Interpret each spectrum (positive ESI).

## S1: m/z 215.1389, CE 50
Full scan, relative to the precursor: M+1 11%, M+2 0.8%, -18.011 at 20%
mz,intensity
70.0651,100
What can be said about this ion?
[M+H]+ of C10H18N2O3; probably H-Pro-Val-OH, CC(C)C(NC(=O)C1CCCN1)C(=O)O or a near isomer. Class: Carboxylic acids and derivatives. (p = 0.78). tR 1161 s.
Peak formulas, by exact mass: 70.0651 = C4H8N+
Chance of each structure for C10H18N2O3 [M+H]+: H-Pro-Val-OH, CC(C)C(NC(=O)C1CCCN1)C(=O)O (0.78); none of these (0.22)

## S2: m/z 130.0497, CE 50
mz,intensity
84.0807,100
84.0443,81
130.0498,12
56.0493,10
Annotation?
The ion is C5H8NO3+. The spectrum may be mixed. tR 1161 s.

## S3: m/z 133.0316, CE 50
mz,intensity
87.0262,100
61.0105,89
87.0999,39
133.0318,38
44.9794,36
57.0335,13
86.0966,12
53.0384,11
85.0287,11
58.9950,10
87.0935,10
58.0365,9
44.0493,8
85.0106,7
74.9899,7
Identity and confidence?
Neutral losses: CH2O2 to 87.0262. Low-mass fragments fit 85.0287 C4H5O2+, 57.0335 C3H5O+, 53.0384 C4H5+. The spectrum may be mixed. tR 1161 s.

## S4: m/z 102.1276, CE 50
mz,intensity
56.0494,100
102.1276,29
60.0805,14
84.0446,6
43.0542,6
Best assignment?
Ion C6H16N+, likely [M+H]+ of C6H15N; structure open. The spectrum may be mixed. tR 1161 s.

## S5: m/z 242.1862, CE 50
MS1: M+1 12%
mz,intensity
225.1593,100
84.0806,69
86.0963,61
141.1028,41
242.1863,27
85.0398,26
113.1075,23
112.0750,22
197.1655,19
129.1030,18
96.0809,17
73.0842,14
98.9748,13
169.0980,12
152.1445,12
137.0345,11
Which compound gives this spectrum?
Ion C12H24N3O2+, likely [M+H]+ of C12H23N3O2; structure open. (p = 0.73). tR 1161 s.
Peak formulas, by exact mass: 84.0806 = C5H10N+; 85.0398 = C3H5N2O+; 86.0963 = C5H12N+; 96.0809 = C6H10N+; 112.0750 = C6H10NO+; 113.1075 = C6H13N2+; 129.1030 = C6H13N2O+; 141.1028 = C7H13N2O+; 169.0980 = C8H13N2O2+; 197.1655 = C11H21N2O+; 225.1593 = C12H21N2O2+; 242.1863 = C12H24N3O2+ precursor
Chance of each structure for C12H23N3O2 [M+H]+: 3-(4-aminobutyl)-6-(2-methylpropyl)piperazine-2,5-dione, CC(C)CC1NC(=O)C(CCCCN)NC1=O (0.23); 3-(4-aminobutyl)-6-[(2S)-butan-2-yl]piperazine-2,5-dione, CCC(C)C1NC(=O)C(CCCCN)NC1=O (in silico) (0.04); none of these (0.73)

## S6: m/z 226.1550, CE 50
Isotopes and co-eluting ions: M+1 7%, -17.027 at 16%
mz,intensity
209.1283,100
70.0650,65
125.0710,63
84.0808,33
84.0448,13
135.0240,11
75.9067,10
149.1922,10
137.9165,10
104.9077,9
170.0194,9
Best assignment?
Ion C11H20N3O2+, likely [M+H]+ of C11H19N3O2; structure open. Class: Carboxylic acids and derivatives. (p = 0.79). tR 1161 s.
Peak formulas, by exact mass: 70.0650 = C4H8N+; 84.0448 = C4H6NO+; 84.0808 = C5H10N+; 125.0710 = C6H9N2O+; 209.1283 = C11H17N2O2+
Chance of each structure for C11H19N3O2 [M+H]+: NCCCCC1NC(=O)C2CCCN2C1=O (0.30); none of these (0.70)

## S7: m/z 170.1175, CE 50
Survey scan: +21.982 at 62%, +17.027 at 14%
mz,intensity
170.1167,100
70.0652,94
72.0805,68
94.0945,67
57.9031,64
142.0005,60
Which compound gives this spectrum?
Ion C9H16NO2+, likely [M+H]+ of C9H15NO2; structure open. tR 1162 s.

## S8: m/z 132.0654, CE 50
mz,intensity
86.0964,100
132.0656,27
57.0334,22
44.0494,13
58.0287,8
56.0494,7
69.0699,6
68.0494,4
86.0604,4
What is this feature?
The ion is C5H10NO3+. Much of the strong signal is not assigned to this ion. The spectrum may be mixed. tR 1162 s.

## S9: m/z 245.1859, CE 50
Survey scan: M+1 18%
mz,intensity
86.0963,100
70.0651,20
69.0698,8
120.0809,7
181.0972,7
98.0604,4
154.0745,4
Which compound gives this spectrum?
[M+H]+ of C12H24N2O3; a weak lead is H-Leu-Ile-OH, CCC(C)C(NC(=O)C(N)CC(C)C)C(=O)O or something close to it. Class: Carboxylic acids and derivatives. (p = 0.57). tR 1162 s.
Peak formulas, by exact mass: 69.0698 = C5H9+; 70.0651 = C4H8N+; 86.0963 = C5H12N+; 98.0604 = C5H8NO+; 120.0809 = C8H10N+

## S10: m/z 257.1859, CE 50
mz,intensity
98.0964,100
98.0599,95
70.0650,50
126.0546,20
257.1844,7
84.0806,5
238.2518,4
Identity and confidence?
Ion formula probably C13H25N2O3+. (p = 0.83) The spectrum may be mixed. tR 1162 s.
Peak formulas, by exact mass: 70.0650 = C4H8N+; 84.0806 = C5H10N+; 98.0599 = C5H8NO+; 98.0964 = C6H12N+; 126.0546 = C6H8NO2+; 257.1844 = C13H25N2O3+ precursor

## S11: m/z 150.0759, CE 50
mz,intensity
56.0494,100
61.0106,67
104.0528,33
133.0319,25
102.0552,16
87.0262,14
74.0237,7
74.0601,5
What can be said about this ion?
Ion C5H12NO4+, likely [M+H]+ of C5H11NO4; structure open. Much of the strong signal is not assigned to this ion. The spectrum may be mixed. tR 1163 s.

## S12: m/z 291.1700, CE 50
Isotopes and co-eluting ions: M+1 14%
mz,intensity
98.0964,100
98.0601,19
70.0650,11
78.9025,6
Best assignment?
[M+H]+ of C16H22N2O3; a weak lead is ethyl piperidinoacetylaminobenzoate, CCOC(=O)c1ccc(NC(=O)CN2CCCCC2)cc1 or something close to it. Class: Benzene and substituted derivatives. (p = 0.52). tR 1163 s.
Peak formulas, by exact mass: 70.0650 = C4H8N+; 98.0601 = C5H8NO+; 98.0964 = C6H12N+
Chance of each structure for C16H22N2O3 [M+H]+: ethyl piperidinoacetylaminobenzoate, CCOC(=O)c1ccc(NC(=O)CN2CCCCC2)cc1 (0.42); CN1CCCCC1C(=O)NC(Cc1ccccc1)C(=O)O (0.05); none of these (0.53)

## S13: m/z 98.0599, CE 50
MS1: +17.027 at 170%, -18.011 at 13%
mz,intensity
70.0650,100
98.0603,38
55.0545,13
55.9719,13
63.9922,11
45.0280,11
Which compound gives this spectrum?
The ion is C5H8NO+. (p = 1.00). tR 1164 s.
Peak formulas, by exact mass: 55.0545 = C4H7+; 70.0650 = C4H8N+; 98.0603 = C5H8NO+ precursor
Chance of each structure: Proline, O=C(O)C1CCCN1 as [M+H-H2O]+ (0.29); 1-azabicyclo[2.1.1]hexan-3-one, O=C1CN2CC1C2 as [M+H]+ (0.04); none of these (0.67)

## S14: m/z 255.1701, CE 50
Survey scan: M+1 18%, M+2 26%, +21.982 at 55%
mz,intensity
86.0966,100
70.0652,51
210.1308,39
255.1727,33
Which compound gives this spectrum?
Ion formula probably C13H23N2O3+. (p = 0.56). tR 1164 s.
Peak formulas, by exact mass: 70.0652 = C4H8N+; 86.0966 = C5H12N+; 255.1727 = C13H23N2O3+ precursor

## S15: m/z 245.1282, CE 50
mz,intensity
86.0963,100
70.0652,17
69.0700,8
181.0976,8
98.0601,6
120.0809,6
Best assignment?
[M+H]+ of C14H16N2O2; a weak lead is cyclo(L-Phe-D-Pro), O=C1NC(Cc2ccccc2)C(=O)N2CCCC12 or something close to it. (p = 0.63) The spectrum may be mixed. tR 1164 s.
Peak formulas, by exact mass: 69.0700 = C5H9+; 70.0652 = C4H8N+; 86.0963 = C5H12N+; 98.0601 = C5H8NO+; 120.0809 = C8H10N+; 181.0976 = C9H13N2O2+
Chance of each structure for C14H16N2O2 [M+H]+: cyclo(L-Phe-D-Pro), O=C1NC(Cc2ccccc2)C(=O)N2CCCC12 (0.33); none of these (0.67)

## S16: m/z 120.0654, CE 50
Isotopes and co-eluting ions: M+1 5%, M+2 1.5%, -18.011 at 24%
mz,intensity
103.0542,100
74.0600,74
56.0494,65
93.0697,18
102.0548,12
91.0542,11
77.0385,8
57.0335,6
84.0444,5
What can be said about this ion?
The ion is C4H10NO3+. Class: Carboxylic acids and derivatives. (p = 1.00). tR 1165 s.
Peak formulas, by exact mass: 56.0494 = C3H6N+; 57.0335 = C3H5O+; 74.0600 = C3H8NO+; 84.0444 = C4H6NO+; 102.0548 = C4H8NO2+

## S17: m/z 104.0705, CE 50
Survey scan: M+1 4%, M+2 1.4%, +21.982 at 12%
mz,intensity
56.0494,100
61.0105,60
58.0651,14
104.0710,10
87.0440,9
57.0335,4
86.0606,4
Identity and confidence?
Ion C4H10NO2+, likely [M+H]+ of C4H9NO2; structure open. (p = 0.86). tR 1165 s.
Peak formulas, by exact mass: 56.0494 = C3H6N+; 57.0335 = C3H5O+; 58.0651 = C3H8N+; 86.0606 = C4H8NO+; 87.0440 = C4H7O2+; 104.0710 = C4H10NO2+ precursor
Chance of each structure for C4H9NO2 [M+H]+: (3-aminooxetan-3-yl)methanol, NC1(CO)COC1 (0.11); none of these (0.89)

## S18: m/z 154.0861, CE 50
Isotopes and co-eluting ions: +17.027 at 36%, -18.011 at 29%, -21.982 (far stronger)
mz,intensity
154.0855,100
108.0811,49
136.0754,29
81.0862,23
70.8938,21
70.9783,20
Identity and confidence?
Ion C8H12NO2+, likely [M+H]+ of C8H11NO2; structure open. (p = 0.73). tR 1165 s.
Peak formulas, by exact mass: 108.0811 = C7H10N+; 136.0754 = C8H10NO+; 154.0855 = C8H12NO2+ precursor
Chance of each structure for C8H11NO2 [M+H]+: 2-[(2R)-pyrrolidin-2-yl]-2H-furan-5-one, O=C1C=CC(C2CCCN2)O1 (0.07); 2-(hydroxymethyl)-3,5-dimethyl-3H-pyridin-4-one, CC1=CN=C(CO)C(C)C1=O (0.05); 3-amino-6a-hydroxy-3a,4,5,6-tetrahydropentalen-1-one, NC1=CC(=O)C2(O)CCCC12 (0.04); none of these (0.84)

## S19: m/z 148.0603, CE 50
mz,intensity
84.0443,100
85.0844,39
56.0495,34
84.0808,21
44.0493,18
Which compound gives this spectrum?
[M+H]+ of C5H9NO4; a weak lead is glutamic acid, NC(CCC(=O)O)C(=O)O or something close to it. Class: Carboxylic acids and derivatives. (p = 0.53) The spectrum may be mixed. tR 1165 s.
Peak formulas, by exact mass: 44.0493 = C2H6N+; 56.0495 = C3H6N+; 84.0443 = C4H6NO+
Chance of each structure for C5H9NO4 [M+H]+: glutamic acid, NC(CCC(=O)O)C(=O)O (0.49); 4-Hydroxyglutamate semialdehyde, NC(CC(O)C=O)C(=O)O (0.06); 2-amino-3-(3-hydroxyoxiran-2-yl)propanoic acid, NC(CC1OC1O)C(=O)O (0.04); none of these (0.41)

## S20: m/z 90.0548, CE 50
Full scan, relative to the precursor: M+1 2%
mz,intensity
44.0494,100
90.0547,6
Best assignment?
[M+H]+ of C3H7NO2; best candidate, uncertain: Alanine, CC(N)C(=O)O. Class: Carboxylic acids and derivatives. (p = 0.51). tR 1166 s.
Peak formulas, by exact mass: 44.0494 = C2H6N+; 90.0547 = C3H8NO2+ precursor
Chance of each structure for C3H7NO2 [M+H]+: Alanine, CC(N)C(=O)O (0.51); Sarcosine, CNCC(=O)O (0.13); none of these (0.36)

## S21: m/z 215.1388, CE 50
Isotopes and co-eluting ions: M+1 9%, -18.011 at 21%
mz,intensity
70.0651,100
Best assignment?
[M+H]+ of C10H18N2O3; probably H-Pro-Val-OH, CC(C)C(NC(=O)C1CCCN1)C(=O)O or a near isomer. Class: Carboxylic acids and derivatives. (p = 0.78). tR 1166 s.
Peak formulas, by exact mass: 70.0651 = C4H8N+
Chance of each structure for C10H18N2O3 [M+H]+: H-Pro-Val-OH, CC(C)C(NC(=O)C1CCCN1)C(=O)O (0.78); none of these (0.22)

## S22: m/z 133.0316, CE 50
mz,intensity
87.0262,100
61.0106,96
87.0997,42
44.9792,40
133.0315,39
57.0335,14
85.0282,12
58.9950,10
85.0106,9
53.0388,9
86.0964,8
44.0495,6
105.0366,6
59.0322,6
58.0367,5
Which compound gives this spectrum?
Ion C5H9O2S+, likely [M+H]+ of C5H8O2S; structure open. (p = 0.73) The spectrum may be mixed. tR 1166 s.
Peak formulas, by exact mass: 44.9792 = CHS+; 53.0388 = C4H5+; 57.0335 = C3H5O+; 58.9950 = C2H3S+; 61.0106 = C2H5S+; 85.0106 = C4H5S+; 85.0282 = C4H5O2+; 87.0262 = C4H7S+; 105.0366 = C4H9OS+; 133.0315 = C5H9O2S+ precursor
Chance of each structure for C5H8O2S [M+H]+: 3-methylsulfanyloxolan-2-one, CSC1CCOC1=O (0.19); none of these (0.81)

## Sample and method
Sample origin: Escherichia coli
Acquired on: Thermo Orbitrap Exploris 240
Sample metadata: treatment: untreated growth control; time: 0 h; strain: clinical isolate; material: culture supernatant
Dataset: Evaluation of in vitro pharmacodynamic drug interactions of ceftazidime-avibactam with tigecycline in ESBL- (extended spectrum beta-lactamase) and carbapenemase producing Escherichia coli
